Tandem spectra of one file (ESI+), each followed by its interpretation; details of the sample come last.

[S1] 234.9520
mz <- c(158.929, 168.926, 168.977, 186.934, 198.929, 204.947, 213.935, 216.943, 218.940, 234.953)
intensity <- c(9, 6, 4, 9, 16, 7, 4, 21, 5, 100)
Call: Reads as inorganic or metal-containing ion. Eluted at 3 s.

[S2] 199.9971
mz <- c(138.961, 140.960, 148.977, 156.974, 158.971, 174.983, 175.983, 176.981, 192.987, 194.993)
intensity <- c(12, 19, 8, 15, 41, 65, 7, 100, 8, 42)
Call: Reads as inorganic or metal-containing ion. Eluted at 3 s.

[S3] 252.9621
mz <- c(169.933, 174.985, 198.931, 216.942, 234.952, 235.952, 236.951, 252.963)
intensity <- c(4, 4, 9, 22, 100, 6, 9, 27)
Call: Reads as inorganic or metal-containing ion. Eluted at 5 s.

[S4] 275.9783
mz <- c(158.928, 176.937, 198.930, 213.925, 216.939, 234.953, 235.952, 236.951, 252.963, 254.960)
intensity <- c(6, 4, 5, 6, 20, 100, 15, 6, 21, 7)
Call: Reads as inorganic or metal-containing ion. Eluted at 7 s.

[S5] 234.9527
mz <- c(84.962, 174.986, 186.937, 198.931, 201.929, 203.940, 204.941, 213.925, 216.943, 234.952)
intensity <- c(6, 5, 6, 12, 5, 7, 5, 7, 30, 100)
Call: Reads as inorganic or metal-containing ion. Eluted at 8 s.

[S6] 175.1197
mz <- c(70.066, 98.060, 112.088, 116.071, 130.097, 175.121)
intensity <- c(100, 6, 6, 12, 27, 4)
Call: Likely Arginine, NC(N)=NCCCC(N)C(=O)O (C6H14N4O2, [M+H]+). Likely class: Carboxylic acids and derivatives. Eluted at 14 s.
Assigned peaks: m/z 70.066 C4H8N+ | m/z 98.060 C5H8NO+ loss of CH7N3O | m/z 112.088 C5H10N3+ loss of CH5NO2 | m/z 116.071 C5H10NO2+ from *CCCC(N)C(=O)O | m/z 130.097 C5H12N3O+ loss of CH3NO | m/z 175.121 C6H15N4O2+ (precursor)
Candidates for C6H14N4O2 [M+H]+, with the chance of each: 0.85 Arginine, NC(N)=NCCCC(N)C(=O)O | 0.15 not listed

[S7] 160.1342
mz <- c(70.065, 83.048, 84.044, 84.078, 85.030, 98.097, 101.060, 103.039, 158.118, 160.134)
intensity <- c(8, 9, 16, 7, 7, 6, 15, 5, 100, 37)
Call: Ion formula C8H18NO2+; adduct and structure open. Eluted at 19 s.

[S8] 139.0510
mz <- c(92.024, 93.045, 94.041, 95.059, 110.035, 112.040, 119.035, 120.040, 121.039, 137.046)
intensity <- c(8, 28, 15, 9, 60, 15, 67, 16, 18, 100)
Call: Likely Urocanic acid, O=C(O)C=Cc1cnc[nH]1 (C6H6N2O2, [M+H]+). Some main peaks are unassigned, so the spectrum may be mixed. Eluted at 26 s.

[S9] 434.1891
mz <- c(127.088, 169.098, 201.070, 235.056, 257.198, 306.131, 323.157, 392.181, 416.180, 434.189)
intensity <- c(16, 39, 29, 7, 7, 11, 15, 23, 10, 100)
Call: Ion C17H32N5O4S2+, likely [M+H]+ of C17H31N5O4S2; structure open. A better scan would help confirm this. Eluted at 39 s.
Assigned peaks: m/z 127.088 C6H11N2O+ | m/z 169.098 C8H13N2O2+ | m/z 235.056 C11H11N2O2S+ | m/z 257.198 C12H25N4O2+ | m/z 306.131 C12H24N3O2S2+ | m/z 392.181 C15H30N5O3S2+ loss of C2H2O | m/z 416.180 C17H30N5O3S2+ loss of H2O | m/z 434.189 C17H32N5O4S2+ (precursor)

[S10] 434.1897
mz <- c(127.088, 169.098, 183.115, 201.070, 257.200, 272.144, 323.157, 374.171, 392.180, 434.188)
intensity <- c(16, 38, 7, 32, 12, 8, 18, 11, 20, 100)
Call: Ion C17H32N5O4S2+, likely [M+H]+ of C17H31N5O4S2; structure open. Eluted at 40 s.
Assigned peaks: m/z 127.088 C6H11N2O+ | m/z 169.098 C8H13N2O2+ | m/z 183.115 C9H15N2O2+ | m/z 272.144 C12H22N3O2S+ | m/z 374.171 C15H28N5O2S2+ loss of C2H4O2 | m/z 392.180 C15H30N5O3S2+ loss of C2H2O | m/z 434.188 C17H32N5O4S2+ (precursor)

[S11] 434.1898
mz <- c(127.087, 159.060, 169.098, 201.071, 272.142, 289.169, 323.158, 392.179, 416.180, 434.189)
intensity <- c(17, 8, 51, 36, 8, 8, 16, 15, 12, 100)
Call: Ion C17H32N5O4S2+, likely [M+H]+ of C17H31N5O4S2; structure open. Eluted at 60 s.
Assigned peaks: m/z 127.087 C6H11N2O+ | m/z 159.060 C6H11N2OS+ | m/z 169.098 C8H13N2O2+ | m/z 323.158 C12H27N4O2S2+ | m/z 392.179 C15H30N5O3S2+ loss of C2H2O | m/z 416.180 C17H30N5O3S2+ loss of H2O | m/z 434.189 C17H32N5O4S2+ (precursor)

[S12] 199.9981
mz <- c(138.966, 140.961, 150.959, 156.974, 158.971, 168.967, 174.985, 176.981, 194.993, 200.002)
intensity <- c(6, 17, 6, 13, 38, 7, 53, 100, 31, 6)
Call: Reads as inorganic or metal-containing ion. Eluted at 82 s.

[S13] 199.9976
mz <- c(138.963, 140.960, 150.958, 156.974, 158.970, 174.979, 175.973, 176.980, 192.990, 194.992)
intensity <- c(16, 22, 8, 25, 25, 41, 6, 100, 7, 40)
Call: Reads as inorganic or metal-containing ion. Eluted at 94 s.

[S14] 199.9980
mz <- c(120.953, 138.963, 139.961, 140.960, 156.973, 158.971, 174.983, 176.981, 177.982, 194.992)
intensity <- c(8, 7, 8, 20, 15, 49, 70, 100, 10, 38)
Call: Reads as inorganic or metal-containing ion. Eluted at 98 s.

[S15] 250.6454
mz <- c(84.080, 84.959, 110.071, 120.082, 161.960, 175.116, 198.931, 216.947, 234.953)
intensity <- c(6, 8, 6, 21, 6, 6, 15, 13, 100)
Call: Reads as inorganic or metal-containing ion. A better scan would help confirm this. Eluted at 106 s.

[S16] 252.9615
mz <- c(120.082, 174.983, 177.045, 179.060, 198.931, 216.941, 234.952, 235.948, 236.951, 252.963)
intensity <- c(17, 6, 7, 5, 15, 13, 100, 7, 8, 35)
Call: Reads as inorganic or metal-containing ion. Eluted at 111 s.

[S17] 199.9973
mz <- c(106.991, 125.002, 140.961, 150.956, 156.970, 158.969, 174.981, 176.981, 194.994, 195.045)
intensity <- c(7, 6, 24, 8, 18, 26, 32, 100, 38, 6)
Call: Reads as inorganic or metal-containing ion. Eluted at 121 s.

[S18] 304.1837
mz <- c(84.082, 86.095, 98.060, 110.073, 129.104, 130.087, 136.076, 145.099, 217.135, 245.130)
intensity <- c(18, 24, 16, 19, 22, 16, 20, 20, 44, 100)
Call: Fragments with one fitting formula: 84.082 C5H10N+. Often a marker: 84.082 (lysine or pipecolate immonium); isomers are possible. Eluted at 151 s.

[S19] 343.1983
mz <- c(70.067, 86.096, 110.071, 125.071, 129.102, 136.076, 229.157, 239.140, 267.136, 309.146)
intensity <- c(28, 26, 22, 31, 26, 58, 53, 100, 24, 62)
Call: Ion C15H27N4O5+, likely [M+H]+ of C15H26N4O5; structure open. Eluted at 159 s.
Assigned peaks: m/z 70.067 C4H8N+ | m/z 86.096 C5H12N+ | m/z 125.071 C6H9N2O+ | m/z 129.102 C6H13N2O+ | m/z 136.076 C8H10NO+ | m/z 229.157 C11H21N2O3+ | m/z 239.140 C12H19N2O3+ | m/z 267.136 C13H19N2O4+ loss of C2H8N2O

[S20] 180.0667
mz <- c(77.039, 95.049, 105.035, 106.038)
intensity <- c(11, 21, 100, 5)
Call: Best ion formula, uncertain: C9H10NO3+. A better scan would help confirm this. Some main peaks are unassigned, so the spectrum may be mixed. Eluted at 159 s.

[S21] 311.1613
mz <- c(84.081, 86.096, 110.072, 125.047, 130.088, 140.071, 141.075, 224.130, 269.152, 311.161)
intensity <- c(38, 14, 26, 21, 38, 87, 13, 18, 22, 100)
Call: Best ion formula, uncertain: C15H23N2O5+. Eluted at 160 s.
Assigned peaks: m/z 84.081 C5H10N+ | m/z 130.088 C6H12NO2+ | m/z 140.071 C7H10NO2+ | m/z 224.130 C12H18NO3+ loss of C3H5NO2 | m/z 269.152 C13H21N2O4+ loss of C2H2O | m/z 311.161 C15H23N2O5+ (precursor)

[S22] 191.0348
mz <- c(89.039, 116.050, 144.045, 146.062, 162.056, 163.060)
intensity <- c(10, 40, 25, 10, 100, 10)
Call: Ion formula C10H7O4+; adduct and structure open. This ion alone may not settle the call. Some main peaks are unassigned, so the spectrum may be mixed. Eluted at 165 s.

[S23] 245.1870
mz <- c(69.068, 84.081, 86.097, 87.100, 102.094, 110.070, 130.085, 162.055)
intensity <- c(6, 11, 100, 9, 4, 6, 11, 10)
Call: [M+H]+ of C12H24N2O3; a weak lead is H-Leu-Ile-OH, CCC(C)C(NC(=O)C(N)CC(C)C)C(=O)O or something close to it. Eluted at 172 s.
Assigned peaks: m/z 84.081 C5H10N+ | m/z 86.097 C5H12N+
Candidates for C12H24N2O3 [M+H]+, with the chance of each: 0.11 Isoleucylisoleucine, CCC(C)C(N)C(=O)NC(C(=O)O)C(C)CC | 0.04 H-Leu-Ile-OH, CCC(C)C(NC(=O)C(N)CC(C)C)C(=O)O | 0.85 not listed

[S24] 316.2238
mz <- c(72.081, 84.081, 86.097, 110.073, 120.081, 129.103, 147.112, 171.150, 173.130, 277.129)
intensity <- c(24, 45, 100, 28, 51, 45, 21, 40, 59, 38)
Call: Ion C15H30N3O4+, likely [M+H]+ of C15H29N3O4; structure open. Eluted at 175 s.
Assigned peaks: m/z 72.081 C4H10N+ | m/z 84.081 C5H10N+ | m/z 86.097 C5H12N+ | m/z 120.081 C8H10N+ | m/z 129.103 C6H13N2O+ | m/z 171.150 C9H19N2O+ | m/z 173.130 C8H17N2O2+

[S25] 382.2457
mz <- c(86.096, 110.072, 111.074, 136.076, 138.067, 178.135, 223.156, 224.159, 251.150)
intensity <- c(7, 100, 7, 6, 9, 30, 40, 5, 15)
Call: [M+H]+ of C18H31N5O4; a weak lead is CCC(C)C(NC(=O)C(NC(=O)C(N)Cc1cnc[nH]1)C(C)CC)C(=O)O or something close to it. Eluted at 176 s.
Assigned peaks: m/z 86.096 C5H12N+ | m/z 110.072 C5H8N3+ | m/z 136.076 C8H10NO+ | m/z 138.067 C6H8N3O+ | m/z 178.135 C10H16N3+ | m/z 223.156 C11H19N4O+ | m/z 251.150 C12H19N4O2+
Candidates for C18H31N5O4 [M+H]+, with the chance of each: 0.16 CC(C)CC(NC(=O)C(CC(C)C)NC(=O)C(N)Cc1cnc[nH]1)C(=O)O | 0.08 CCC(C)C(NC(=O)C(CC(C)C)NC(=O)C(N)Cc1cnc[nH]1)C(=O)O | 0.08 CCC(C)C(NC(=O)C(NC(=O)C(N)Cc1cnc[nH]1)C(C)CC)C(=O)O | 0.06 CCC(C)C(NC(=O)C(N)Cc1cnc[nH]1)C(=O)NC(CC(C)C)C(=O)O | 0.62 not listed

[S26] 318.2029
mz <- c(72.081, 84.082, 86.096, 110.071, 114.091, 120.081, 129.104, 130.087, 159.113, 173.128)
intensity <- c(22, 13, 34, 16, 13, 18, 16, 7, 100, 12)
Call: [M+H]+ of C14H27N3O5; a weak lead is Ser-Val-Leu, CC(C)CC(NC(=O)C(NC(=O)C(N)CO)C(C)C)C(=O)O or something close to it. Likely class: Carboxylic acids and derivatives. Eluted at 178 s.
Assigned peaks: m/z 72.081 C4H10N+ | m/z 84.082 C5H10N+ | m/z 86.096 C5H12N+ | m/z 110.071 C5H8N3+ | m/z 114.091 C6H12NO+ | m/z 120.081 C8H10N+ | m/z 129.104 C6H13N2O+ | m/z 130.087 C6H12NO2+ | m/z 159.113 C7H15N2O2+
Candidates for C14H27N3O5 [M+H]+, with the chance of each: 0.20 Ser-Val-Ile, CCC(C)C(NC(=O)C(NC(=O)C(N)CO)C(C)C)C(=O)O | 0.15 Ser-Val-Leu, CC(C)CC(NC(=O)C(NC(=O)C(N)CO)C(C)C)C(=O)O | 0.07 Ser-Leu-Val, CC(C)CC(NC(=O)C(N)CO)C(=O)NC(C(=O)O)C(C)C | 0.58 not listed

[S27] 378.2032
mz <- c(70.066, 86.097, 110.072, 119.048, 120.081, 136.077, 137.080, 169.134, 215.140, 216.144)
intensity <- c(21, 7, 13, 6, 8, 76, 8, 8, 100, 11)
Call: Likely Tyr-Pro-Val, CC(C)C(NC(=O)C1CCCN1C(=O)C(N)Cc1ccc(O)cc1)C(=O)O or a close isomer (C19H27N3O5, [M+H]+). Eluted at 181 s.
Assigned peaks: m/z 70.066 C4H8N+ | m/z 86.097 C5H12N+ | m/z 110.072 C5H8N3+ | m/z 120.081 C8H10N+ | m/z 136.077 C8H10NO+ | m/z 169.134 C9H17N2O+ | m/z 215.140 C10H19N2O3+
Candidates for C19H27N3O5 [M+H]+, with the chance of each: 0.75 Tyr-Pro-Val, CC(C)C(NC(=O)C1CCCN1C(=O)C(N)Cc1ccc(O)cc1)C(=O)O | 0.25 not listed

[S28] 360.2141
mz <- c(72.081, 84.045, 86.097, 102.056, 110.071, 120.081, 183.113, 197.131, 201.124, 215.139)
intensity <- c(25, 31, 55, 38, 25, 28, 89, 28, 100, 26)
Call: [M+H]+ of C16H29N3O6; a weak lead is Glu-Val-Leu, CC(C)CC(NC(=O)C(NC(=O)C(N)CCC(=O)O)C(C)C)C(=O)O or something close to it. Eluted at 181 s.
Assigned peaks: m/z 72.081 C4H10N+ | m/z 84.045 C4H6NO+ | m/z 86.097 C5H12N+ | m/z 102.056 C4H8NO2+ | m/z 110.071 C5H8N3+ | m/z 120.081 C8H10N+ | m/z 183.113 C9H15N2O2+ | m/z 197.131 C10H17N2O2+ | m/z 201.124 C9H17N2O3+ | m/z 215.139 C10H19N2O3+
Candidates for C16H29N3O6 [M+H]+, with the chance of each: 0.11 Glu-Val-Leu, CC(C)CC(NC(=O)C(NC(=O)C(N)CCC(=O)O)C(C)C)C(=O)O | 0.09 Glu-Leu-Val, CC(C)CC(NC(=O)C(N)CCC(=O)O)C(=O)NC(C(=O)O)C(C)C | 0.04 Glu-Val-Ile, CCC(C)C(NC(=O)C(NC(=O)C(N)CCC(=O)O)C(C)C)C(=O)O | 0.04 Glu-Ile-Val, CCC(C)C(NC(=O)C(N)CCC(=O)O)C(=O)NC(C(=O)O)C(C)C | 0.72 not listed

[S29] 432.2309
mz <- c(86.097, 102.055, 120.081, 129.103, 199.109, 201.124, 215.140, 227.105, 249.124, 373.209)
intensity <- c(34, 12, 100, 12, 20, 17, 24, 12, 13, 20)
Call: Fragments with one fitting formula: 120.081 C8H10N+, 102.055 C4H8NO2+, 86.097 C5H12N+. Often a marker: 120.081 (phenylalanine immonium), 86.097 (leucine or isoleucine immonium); isomers are possible. Eluted at 197 s.

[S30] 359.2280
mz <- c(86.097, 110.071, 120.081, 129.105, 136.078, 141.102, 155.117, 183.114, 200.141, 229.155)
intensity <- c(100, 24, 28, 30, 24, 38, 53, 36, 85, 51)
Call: [M+H]+ of C16H30N4O5; a weak lead is Asn-Ile-Leu, CCC(C)C(NC(=O)C(N)CC(N)=O)C(=O)NC(CC(C)C)C(=O)O or something close to it. Eluted at 198 s.
Assigned peaks: m/z 86.097 C5H12N+ | m/z 110.071 C5H8N3+ | m/z 120.081 C8H10N+ | m/z 141.102 C7H13N2O+ | m/z 183.114 C9H15N2O2+ | m/z 200.141 C9H18N3O2+ | m/z 229.155 C11H21N2O3+

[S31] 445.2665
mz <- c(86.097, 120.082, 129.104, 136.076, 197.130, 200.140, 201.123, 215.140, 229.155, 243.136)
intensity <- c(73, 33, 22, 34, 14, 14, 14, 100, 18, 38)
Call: Ion C20H37N4O7+, likely [M+H]+ of C20H36N4O7; structure open. Eluted at 200 s.
Assigned peaks: m/z 86.097 C5H12N+ | m/z 120.082 C8H10N+ | m/z 129.104 C6H13N2O+ | m/z 136.076 C8H10NO+ | m/z 197.130 C10H17N2O2+ | m/z 200.140 C9H18N3O2+ | m/z 215.140 C10H19N2O3+ | m/z 229.155 C11H21N2O3+ | m/z 243.136 C11H19N2O4+

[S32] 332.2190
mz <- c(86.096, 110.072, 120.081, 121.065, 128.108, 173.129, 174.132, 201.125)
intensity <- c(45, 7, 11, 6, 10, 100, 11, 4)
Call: [M+H]+ of C15H29N3O5; a weak lead is Ser-Ile-Leu, CCC(C)C(NC(=O)C(N)CO)C(=O)NC(CC(C)C)C(=O)O or something close to it. Eluted at 203 s.
Assigned peaks: m/z 86.096 C5H12N+ | m/z 110.072 C5H8N3+ | m/z 120.081 C8H10N+ | m/z 121.065 C8H9O+ | m/z 128.108 C7H14NO+ | m/z 173.129 C8H17N2O2+ | m/z 201.125 C9H17N2O3+
Candidates for C15H29N3O5 [M+H]+, with the chance of each: 0.16 Ser-Ile-Ile, CCC(C)C(NC(=O)C(NC(=O)C(N)CO)C(C)CC)C(=O)O | 0.10 Ser-Ile-Leu, CCC(C)C(NC(=O)C(N)CO)C(=O)NC(CC(C)C)C(=O)O | 0.04 Ser-Leu-Leu, CC(C)CC(NC(=O)C(CC(C)C)NC(=O)C(N)CO)C(=O)O | 0.04 Ser-Leu-Ile, CCC(C)C(NC(=O)C(CC(C)C)NC(=O)C(N)CO)C(=O)O | 0.66 not listed

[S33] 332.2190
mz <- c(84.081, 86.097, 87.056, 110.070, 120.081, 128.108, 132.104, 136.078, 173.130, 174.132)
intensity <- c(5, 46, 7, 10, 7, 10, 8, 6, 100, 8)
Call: [M+H]+ of C15H29N3O5; a weak lead is Ser-Ile-Leu, CCC(C)C(NC(=O)C(N)CO)C(=O)NC(CC(C)C)C(=O)O or something close to it. Likely class: Carboxylic acids and derivatives. Eluted at 204 s.
Assigned peaks: m/z 84.081 C5H10N+ | m/z 86.097 C5H12N+ | m/z 87.056 C3H7N2O+ | m/z 120.081 C8H10N+ | m/z 128.108 C7H14NO+ | m/z 173.130 C8H17N2O2+
Candidates for C15H29N3O5 [M+H]+, with the chance of each: 0.16 Ser-Ile-Ile, CCC(C)C(NC(=O)C(NC(=O)C(N)CO)C(C)CC)C(=O)O | 0.10 Ser-Ile-Leu, CCC(C)C(NC(=O)C(N)CO)C(=O)NC(CC(C)C)C(=O)O | 0.04 Ser-Leu-Leu, CC(C)CC(NC(=O)C(CC(C)C)NC(=O)C(N)CO)C(=O)O | 0.04 Ser-Leu-Ile, CCC(C)C(NC(=O)C(CC(C)C)NC(=O)C(N)CO)C(=O)O | 0.66 not listed

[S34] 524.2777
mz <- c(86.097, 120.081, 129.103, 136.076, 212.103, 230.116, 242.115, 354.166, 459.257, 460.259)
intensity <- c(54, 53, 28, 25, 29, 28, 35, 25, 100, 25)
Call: Fragments with one fitting formula: 120.081 C8H10N+, 86.097 C5H12N+. Often a marker: 120.081 (phenylalanine immonium), 86.097 (leucine or isoleucine immonium); isomers are possible. Eluted at 205 s.

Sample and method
Organism or sample type: Mus musculus
Mass spectrometer: maXis
Preparation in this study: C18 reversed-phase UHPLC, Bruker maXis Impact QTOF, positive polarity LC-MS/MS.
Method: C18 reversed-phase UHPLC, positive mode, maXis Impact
Project: SEED - Role of type I and type II natural killer T (NKT) cells in NASH (Non-alcoholic steatohepatitis)
Tags: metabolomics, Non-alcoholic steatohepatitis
